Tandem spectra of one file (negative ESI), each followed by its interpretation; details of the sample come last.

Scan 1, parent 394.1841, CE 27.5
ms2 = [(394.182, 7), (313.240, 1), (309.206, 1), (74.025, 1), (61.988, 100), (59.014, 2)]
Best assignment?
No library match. Tentative formulas, best first: C16H32N3O4S2- (92% of fragment height).

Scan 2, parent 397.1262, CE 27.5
ms2 = [(397.126, 10, "C15H26O10P- (precursor)"), (379.116, 7, "C15H24O9P- (H2O lost)"), (353.101, 1), (337.187, 1), (191.056, 2), (173.046, 2), (171.006, 5, "C3H8O6P-"), (153.999, 1), (152.996, 100, "C3H6O5P-"), (150.980, 2), (131.071, 1), (101.024, 1), (96.970, 7, "H2O4P-"), (78.959, 55, "O3P-"), (71.014, 1), (61.988, 4), (59.014, 6, "C2H3O2-")]
Best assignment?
Likely formula C15H27O10P ([M-H]-, ion C15H26O10P-). Class: Glycerophospholipids.

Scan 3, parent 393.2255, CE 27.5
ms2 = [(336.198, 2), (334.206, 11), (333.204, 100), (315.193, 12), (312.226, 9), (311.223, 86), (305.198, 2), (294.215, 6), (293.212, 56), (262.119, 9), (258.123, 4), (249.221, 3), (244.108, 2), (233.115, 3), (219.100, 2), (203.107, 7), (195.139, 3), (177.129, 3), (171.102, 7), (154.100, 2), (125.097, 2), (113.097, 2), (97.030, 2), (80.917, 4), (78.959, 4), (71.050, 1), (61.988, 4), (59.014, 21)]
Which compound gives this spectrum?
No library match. No confident formula. Precursor loses C2H4O2 to 333.204. Small ions: 59.014 C2H3O2-.

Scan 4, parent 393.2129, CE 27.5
ms2 = [(201.113, 1), (60.017, 1), (59.014, 100, "C2H3O2-")]
Best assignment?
Likely formula C18H34O9 ([M-H]-, ion C18H33O9-).
Ranked candidates: CCC(C)COCC1OC(OCC(C)C)C(OC(C)=O)C(O)C1O as [M+HCOO]- 8% | CC(C)(C)OC(=O)CCOCCOCCOCCOCCOCCC(=O)O as [M-H]- 3% | not listed 89%

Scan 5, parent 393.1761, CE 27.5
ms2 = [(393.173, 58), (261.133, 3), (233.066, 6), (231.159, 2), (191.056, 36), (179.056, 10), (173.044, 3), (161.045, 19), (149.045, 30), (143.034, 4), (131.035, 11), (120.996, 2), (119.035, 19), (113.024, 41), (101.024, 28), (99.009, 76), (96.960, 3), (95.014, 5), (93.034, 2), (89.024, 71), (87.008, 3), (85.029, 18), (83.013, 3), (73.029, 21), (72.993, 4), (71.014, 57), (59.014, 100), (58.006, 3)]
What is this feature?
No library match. No confident formula. Small ions: 131.035 C5H7O4-, 113.024 C5H5O3-, 101.024 C4H5O3-, 99.009 C4H3O3-, 95.014 C5H3O2-, 89.024 C3H5O3-, 85.029 C4H5O2-, 73.029 C3H5O2-, 71.014 C3H3O2-, 59.014 C2H3O2-.

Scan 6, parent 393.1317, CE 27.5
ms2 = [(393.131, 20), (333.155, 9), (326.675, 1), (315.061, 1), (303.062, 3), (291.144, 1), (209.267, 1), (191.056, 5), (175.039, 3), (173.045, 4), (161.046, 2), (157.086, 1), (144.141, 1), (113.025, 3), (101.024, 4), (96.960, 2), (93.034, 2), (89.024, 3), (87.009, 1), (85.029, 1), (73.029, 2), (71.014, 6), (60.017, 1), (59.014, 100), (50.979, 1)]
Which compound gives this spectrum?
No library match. No confident formula. Small ions: 71.014 C3H3O2-, 59.014 C2H3O2-.

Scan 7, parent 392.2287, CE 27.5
ms2 = [(61.988, 100), (59.014, 9, "C2H3O2-")]
Annotation?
Ion formula probably C18H34NO8-.

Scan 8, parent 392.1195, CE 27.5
ms2 = [(356.136, 2), (345.134, 2), (219.124, 2), (195.066, 3), (193.051, 2), (191.056, 2), (179.057, 1), (173.045, 7, "C7H9O5-"), (165.056, 2), (161.045, 1), (152.071, 6, "C8H10NO2-"), (150.032, 3), (149.024, 2), (143.017, 7), (137.024, 2), (128.035, 2), (113.024, 2), (101.025, 3), (99.027, 3), (96.961, 1), (93.035, 2), (89.024, 4), (85.030, 1), (71.014, 4), (61.988, 100), (61.018, 1), (60.017, 1), (59.014, 20, "C2H3O2-")]
What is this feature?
Ion formula probably C15H22NO11-.

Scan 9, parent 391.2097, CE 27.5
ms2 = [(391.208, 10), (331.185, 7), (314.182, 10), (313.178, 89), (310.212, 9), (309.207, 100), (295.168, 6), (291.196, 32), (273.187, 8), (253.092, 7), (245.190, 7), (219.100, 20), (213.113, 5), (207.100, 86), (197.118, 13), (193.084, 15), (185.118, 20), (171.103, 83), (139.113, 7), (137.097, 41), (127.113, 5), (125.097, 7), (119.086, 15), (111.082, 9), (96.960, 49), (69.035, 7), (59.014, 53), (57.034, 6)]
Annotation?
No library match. No confident formula. Small ions: 127.113 C8H15O-, 125.097 C8H13O-, 119.086 C9H11-, 111.082 C7H11O-, 69.035 C4H5O-, 59.014 C2H3O2-, 57.034 C3H5O-.

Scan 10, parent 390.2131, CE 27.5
ms2 = [(383.211, 1), (173.046, 1), (141.989, 1), (78.959, 7), (72.993, 1), (61.988, 100), (59.014, 9, "C2H3O2-")]
What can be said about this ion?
Ion formula probably C18H32NO8-.

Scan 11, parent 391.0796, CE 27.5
ms2 = [(349.187, 2), (331.176, 2), (311.115, 2), (272.087, 2), (271.083, 19, "C12H15O7-"), (269.103, 6, "C13H17O6-"), (257.069, 4), (244.072, 2), (228.078, 4), (217.144, 2), (217.109, 2), (214.062, 3), (191.056, 3), (173.045, 10, "C7H9O5-"), (161.045, 4), (135.983, 3), (113.024, 4, "C5H5O3-"), (101.024, 8, "C4H5O3-"), (93.034, 3), (89.024, 3), (87.009, 2), (85.029, 5, "C4H5O2-"), (83.014, 1), (73.029, 4), (71.014, 10, "C3H3O2-"), (69.945, 5), (60.017, 2), (59.014, 100, "C2H3O2-")]
Best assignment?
Ion formula probably C16H20ClO9-.

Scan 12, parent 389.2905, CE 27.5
ms2 = [(103.913, 1), (61.988, 1), (59.014, 100, "C2H3O2-")]
Annotation?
Ion formula probably C21H41O6-.

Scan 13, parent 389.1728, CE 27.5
ms2 = [(389.172, 11, "C18H30O7P- (precursor)"), (96.970, 32, "H2O4P-"), (78.959, 100, "O3P-"), (72.993, 1), (61.988, 3), (59.014, 2)]
Which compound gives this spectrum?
Ion formula probably C18H30O7P-.

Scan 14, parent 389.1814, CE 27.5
ms2 = [(389.181, 35, "C18H29O9- (precursor)"), (215.129, 15, "C11H19O4-"), (191.056, 6, "C7H11O6-"), (174.049, 5), (173.045, 100, "C7H9O5-"), (169.123, 3), (155.035, 5, "C7H7O4-"), (146.046, 2), (144.045, 2), (143.119, 3), (137.024, 6, "C7H5O3-"), (132.045, 2), (130.087, 4), (119.035, 2), (113.024, 5, "C5H5O3-"), (111.045, 5, "C6H7O2-"), (109.029, 3), (101.061, 2), (101.024, 9, "C4H5O3-"), (93.035, 27, "C6H5O-"), (89.024, 5, "C3H5O3-"), (87.045, 6, "C4H7O2-"), (85.029, 5, "C4H5O2-"), (73.029, 2), (71.014, 13, "C3H3O2-"), (67.019, 5, "C4H3O-"), (59.014, 22, "C2H3O2-"), (57.035, 2)]
Identity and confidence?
Likely formula C18H30O9 ([M-H]-, ion C18H29O9-).

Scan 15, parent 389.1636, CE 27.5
ms2 = [(389.164, 39, "C18H29O7S- (precursor)"), (329.172, 2), (309.207, 1), (289.180, 3), (96.960, 100, "HO4S-"), (80.965, 1), (79.957, 4), (61.988, 2), (59.014, 2)]
Annotation?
Likely formula C18H30O7S ([M-H]-, ion C18H29O7S-).

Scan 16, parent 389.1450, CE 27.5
ms2 = [(168.075, 2), (167.071, 31, "C9H11O3-"), (161.045, 6, "C6H9O5-"), (153.052, 1), (152.048, 18, "C8H8O3-•"), (122.038, 1), (113.024, 1), (101.024, 3), (73.029, 2), (71.014, 5, "C3H3O2-"), (60.017, 1), (59.014, 100, "C2H3O2-")]
Best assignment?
[M+CH3COO]- of C15H22O8; a weak lead is COc1cc(CCO)ccc1OC1OC(CO)C(O)C(O)C1O or something close to it. Class: Organooxygen compounds.
Ranked candidates for C15H22O8 [M+CH3COO]-: COc1cc(CCO)ccc1OC1OC(CO)C(O)C(O)C1O 61% | not listed 39%

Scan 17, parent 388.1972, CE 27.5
ms2 = [(96.960, 7), (80.965, 1), (79.957, 4), (61.988, 100), (59.014, 7, "C2H3O2-")]
Annotation?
Ion formula probably C18H30NO8-.

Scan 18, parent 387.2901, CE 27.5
ms2 = [(387.290, 100, "C25H39O3- (precursor)"), (223.019, 1), (163.040, 5, "C9H7O3-"), (162.032, 1), (146.033, 2), (145.029, 37, "C9H5O2-"), (141.017, 15), (134.037, 1), (133.030, 2, "C8H5O2-"), (123.045, 2, "C7H7O2-"), (121.029, 8, "C7H5O2-"), (120.054, 1), (119.050, 13, "C8H7O-"), (117.035, 22, "C8H5O-"), (93.034, 1), (59.014, 16, "C2H3O2-")]
What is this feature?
[M-H]- of C25H40O3; a weak lead is Hexadecyl 3-(4-hydroxyphenyl)prop-2-enoate, CCCCCCCCCCCCCCCCOC(=O)C=Cc1ccc(O)cc1 or something close to it. Class: Cinnamic acids and derivatives.
Ranked candidates for C25H40O3 [M-H]-: Hexadecyl 3-(4-hydroxyphenyl)prop-2-enoate, CCCCCCCCCCCCCCCCOC(=O)C=Cc1ccc(O)cc1 54% | not listed 46%

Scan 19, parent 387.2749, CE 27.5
ms2 = [(254.222, 2), (253.217, 10, "C16H29O2-"), (61.988, 9), (59.014, 100, "C2H3O2-")]
Best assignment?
Likely the lipid MG 16:1 (C19H36O4, [M+CH3COO]-).

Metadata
Source given for the study: Calystegia hederacea
MS platform: Q Exactive
Project: Reference metabolome of Calystegia hederacea, several tissues, redundant spectra removed
